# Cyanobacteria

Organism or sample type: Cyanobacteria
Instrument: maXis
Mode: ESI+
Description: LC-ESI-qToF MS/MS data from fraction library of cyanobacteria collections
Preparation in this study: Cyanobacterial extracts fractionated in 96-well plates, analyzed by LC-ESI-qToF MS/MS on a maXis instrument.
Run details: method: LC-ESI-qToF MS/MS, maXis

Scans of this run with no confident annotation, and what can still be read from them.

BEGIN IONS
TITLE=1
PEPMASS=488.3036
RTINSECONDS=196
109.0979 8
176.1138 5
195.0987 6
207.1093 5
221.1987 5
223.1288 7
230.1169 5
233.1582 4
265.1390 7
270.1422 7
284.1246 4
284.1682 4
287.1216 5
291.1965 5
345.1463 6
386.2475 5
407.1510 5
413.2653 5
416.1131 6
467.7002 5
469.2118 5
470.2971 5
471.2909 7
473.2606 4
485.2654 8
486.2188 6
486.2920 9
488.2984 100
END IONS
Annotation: Best ion formula, uncertain: C26H43NNaO6+. This scan alone may not settle the call.

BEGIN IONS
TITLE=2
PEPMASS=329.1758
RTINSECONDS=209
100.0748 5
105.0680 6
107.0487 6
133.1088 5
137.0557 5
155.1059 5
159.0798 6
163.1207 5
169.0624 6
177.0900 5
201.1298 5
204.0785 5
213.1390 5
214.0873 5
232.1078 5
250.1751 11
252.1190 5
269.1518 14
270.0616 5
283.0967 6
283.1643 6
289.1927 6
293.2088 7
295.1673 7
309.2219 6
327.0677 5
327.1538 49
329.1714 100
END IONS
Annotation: Best ion formula, uncertain: C20H25O4+.

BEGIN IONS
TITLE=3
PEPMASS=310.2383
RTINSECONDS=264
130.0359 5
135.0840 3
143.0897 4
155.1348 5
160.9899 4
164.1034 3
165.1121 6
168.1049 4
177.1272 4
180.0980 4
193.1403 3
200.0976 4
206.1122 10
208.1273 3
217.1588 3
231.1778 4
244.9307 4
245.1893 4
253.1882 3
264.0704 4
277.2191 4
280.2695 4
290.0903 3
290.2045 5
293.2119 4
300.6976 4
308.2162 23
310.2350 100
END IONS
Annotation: Best ion formula, uncertain: C16H33NNaO3+. Another ion of the same compound would help confirm this.

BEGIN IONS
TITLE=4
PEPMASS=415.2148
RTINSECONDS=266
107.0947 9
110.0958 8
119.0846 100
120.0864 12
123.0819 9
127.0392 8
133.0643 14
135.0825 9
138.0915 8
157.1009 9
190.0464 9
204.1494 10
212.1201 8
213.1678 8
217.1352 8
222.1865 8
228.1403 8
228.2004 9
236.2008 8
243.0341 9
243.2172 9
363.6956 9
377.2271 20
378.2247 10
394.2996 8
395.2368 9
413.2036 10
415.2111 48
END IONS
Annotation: Best ion formula, uncertain: C24H31O6+. This scan alone may not settle the call.
Peak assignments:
119.0846 C9H11+
123.0819 C8H11O+
127.0392 C6H7O3+
133.0643 C9H9O+
157.1009 C12H13+
415.2111 precursor

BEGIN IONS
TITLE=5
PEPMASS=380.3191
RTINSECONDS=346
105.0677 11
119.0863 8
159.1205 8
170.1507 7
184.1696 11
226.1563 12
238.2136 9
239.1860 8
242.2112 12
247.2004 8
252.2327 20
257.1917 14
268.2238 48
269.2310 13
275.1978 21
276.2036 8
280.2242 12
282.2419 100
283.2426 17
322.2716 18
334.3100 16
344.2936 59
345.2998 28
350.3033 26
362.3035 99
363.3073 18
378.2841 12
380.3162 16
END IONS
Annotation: Best ion formula, uncertain: C23H42NO3+.
Peak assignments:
119.0863 C9H11+
184.1696 C11H22NO+
238.2136 C15H28NO+
242.2112 C14H28NO2+
252.2327 C16H30NO+
268.2238 C16H30NO2+
280.2242 C17H30NO2+
282.2419 C17H32NO2+ (loss of C6H10O)
322.2716 C20H36NO2+ (loss of C3H6O)
334.3100 C22H40NO+ (loss of CH2O2)
344.2936 C23H38NO+ (loss of 2 H2O)
350.3033 C22H40NO2+ (loss of CH2O)
362.3035 C23H40NO2+ (loss of H2O)
380.3162 precursor

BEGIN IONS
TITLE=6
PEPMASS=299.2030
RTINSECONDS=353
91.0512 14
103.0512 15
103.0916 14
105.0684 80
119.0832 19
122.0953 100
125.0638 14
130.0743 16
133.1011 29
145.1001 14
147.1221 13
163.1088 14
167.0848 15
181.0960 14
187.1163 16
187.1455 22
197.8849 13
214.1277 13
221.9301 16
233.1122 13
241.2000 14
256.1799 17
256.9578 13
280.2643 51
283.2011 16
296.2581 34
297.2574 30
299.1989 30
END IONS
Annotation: Best ion formula, uncertain: C20H27O2+. This scan alone may not settle the call. Much of the strong signal is not assigned to this ion.

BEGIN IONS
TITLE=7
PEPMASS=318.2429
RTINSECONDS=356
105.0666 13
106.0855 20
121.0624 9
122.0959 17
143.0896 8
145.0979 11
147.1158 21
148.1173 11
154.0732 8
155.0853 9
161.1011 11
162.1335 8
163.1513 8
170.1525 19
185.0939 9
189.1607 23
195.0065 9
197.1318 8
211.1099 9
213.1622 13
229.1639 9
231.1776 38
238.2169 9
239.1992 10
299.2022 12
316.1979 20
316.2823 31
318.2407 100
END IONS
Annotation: Best ion formula, uncertain: C20H32NO2+.

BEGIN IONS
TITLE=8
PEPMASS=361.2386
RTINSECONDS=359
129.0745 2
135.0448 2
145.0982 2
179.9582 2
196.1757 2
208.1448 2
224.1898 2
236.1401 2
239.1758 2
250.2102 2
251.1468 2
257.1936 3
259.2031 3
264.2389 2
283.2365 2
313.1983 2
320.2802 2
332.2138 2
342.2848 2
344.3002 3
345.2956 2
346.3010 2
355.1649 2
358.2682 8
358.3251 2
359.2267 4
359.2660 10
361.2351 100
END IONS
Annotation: Best ion formula, uncertain: C22H33O4+. This scan alone may not settle the call.

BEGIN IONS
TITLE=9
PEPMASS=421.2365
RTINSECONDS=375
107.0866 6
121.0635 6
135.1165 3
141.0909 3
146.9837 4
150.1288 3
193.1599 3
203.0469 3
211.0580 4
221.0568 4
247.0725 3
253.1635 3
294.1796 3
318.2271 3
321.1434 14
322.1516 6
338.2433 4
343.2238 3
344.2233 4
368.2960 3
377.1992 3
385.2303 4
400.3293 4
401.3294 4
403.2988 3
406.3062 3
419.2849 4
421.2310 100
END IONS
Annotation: [M+Na]+ of C18H39O7P; best candidate, uncertain: Tri(butoxyethyl)phosphate, CCCCOCCOP(=O)(OCCOCCCC)OCCOCCCC.
Peak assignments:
107.0866 C8H11+
135.1165 C10H15+
141.0909 C8H13O2+
146.9837 C4H4O4P+
193.1599 C13H21O+
247.0725 C8H17NaO5P+
321.1434 C12H27NaO6P+
343.2238 C15H36O6P+ (loss of C3H3NaO)
385.2303 C17H38O7P+ (loss of CHNa)
421.2310 precursor
Chance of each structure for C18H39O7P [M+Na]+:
58% Tri(butoxyethyl)phosphate, CCCCOCCOP(=O)(OCCOCCCC)OCCOCCCC
42% none of these

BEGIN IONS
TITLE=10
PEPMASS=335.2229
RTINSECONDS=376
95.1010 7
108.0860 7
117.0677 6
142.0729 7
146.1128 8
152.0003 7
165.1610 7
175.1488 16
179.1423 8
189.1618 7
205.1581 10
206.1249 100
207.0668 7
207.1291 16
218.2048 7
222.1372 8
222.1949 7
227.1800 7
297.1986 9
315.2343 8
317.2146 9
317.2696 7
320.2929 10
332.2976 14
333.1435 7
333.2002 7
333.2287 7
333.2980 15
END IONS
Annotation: Best ion formula, uncertain: C18H32NaO4+. This scan alone may not settle the call. Much of the strong signal is not assigned to this ion.

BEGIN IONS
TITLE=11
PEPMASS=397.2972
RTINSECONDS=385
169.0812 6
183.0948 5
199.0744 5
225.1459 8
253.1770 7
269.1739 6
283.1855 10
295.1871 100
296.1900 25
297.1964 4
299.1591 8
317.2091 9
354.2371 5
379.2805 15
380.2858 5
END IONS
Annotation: C23H41O5+; most likely C23H40O5 as [M+H]+. No structure assigned. This scan alone may not settle the call.
Peak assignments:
225.1459 C13H21O3+
253.1770 C15H25O3+
269.1739 C15H25O4+
295.1871 C17H27O4+
317.2091 C20H29O3+ (loss of C3H12O2)
379.2805 C23H39O4+ (loss of H2O)
Chance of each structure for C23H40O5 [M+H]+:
31% CCCCCCC(C)(C)c1ccc(OCCOCCOCCOCCO)cc1
4% CCCC(C)(CC(C)C)c1ccc(OCCOCCOCCOCCO)cc1
3% CCC(C)CCC(CC)c1ccc(OCCOCCOCCOCCO)cc1
62% none of these

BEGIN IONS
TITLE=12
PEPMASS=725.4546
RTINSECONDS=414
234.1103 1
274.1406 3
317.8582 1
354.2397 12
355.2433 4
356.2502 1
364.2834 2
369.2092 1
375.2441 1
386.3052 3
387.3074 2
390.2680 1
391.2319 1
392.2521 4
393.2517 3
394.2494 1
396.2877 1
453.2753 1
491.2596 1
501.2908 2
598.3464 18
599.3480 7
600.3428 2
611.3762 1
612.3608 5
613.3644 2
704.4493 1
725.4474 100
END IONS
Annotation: Best ion formula, uncertain: C38H62N4NaO8+. This scan alone may not settle the call.

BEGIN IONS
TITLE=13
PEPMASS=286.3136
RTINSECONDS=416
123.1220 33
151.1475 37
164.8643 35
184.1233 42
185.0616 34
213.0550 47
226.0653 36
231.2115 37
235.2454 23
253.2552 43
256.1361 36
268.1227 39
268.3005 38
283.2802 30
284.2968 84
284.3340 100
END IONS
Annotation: Best ion formula, uncertain: C18H40NO+. This scan alone may not settle the call.

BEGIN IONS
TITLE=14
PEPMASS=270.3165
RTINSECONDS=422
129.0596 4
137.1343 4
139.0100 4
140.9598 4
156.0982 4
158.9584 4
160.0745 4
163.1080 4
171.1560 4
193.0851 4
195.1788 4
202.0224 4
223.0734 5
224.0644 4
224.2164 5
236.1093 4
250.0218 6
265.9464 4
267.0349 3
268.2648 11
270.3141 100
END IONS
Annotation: Best ion formula, uncertain: C18H40N+. This scan alone may not settle the call.

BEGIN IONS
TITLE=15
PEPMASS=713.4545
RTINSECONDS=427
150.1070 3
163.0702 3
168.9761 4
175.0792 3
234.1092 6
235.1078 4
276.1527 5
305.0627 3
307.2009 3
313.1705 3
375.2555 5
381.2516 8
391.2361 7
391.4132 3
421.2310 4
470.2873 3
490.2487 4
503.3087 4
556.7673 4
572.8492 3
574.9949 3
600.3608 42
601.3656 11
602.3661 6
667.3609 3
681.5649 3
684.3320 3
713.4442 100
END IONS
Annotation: C37H62N4NaO8+; most likely C37H62N4O8 as [M+Na]+. No structure assigned. This scan alone may not settle the call.
Peak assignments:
163.0702 C5H11N2O4+
713.4442 precursor
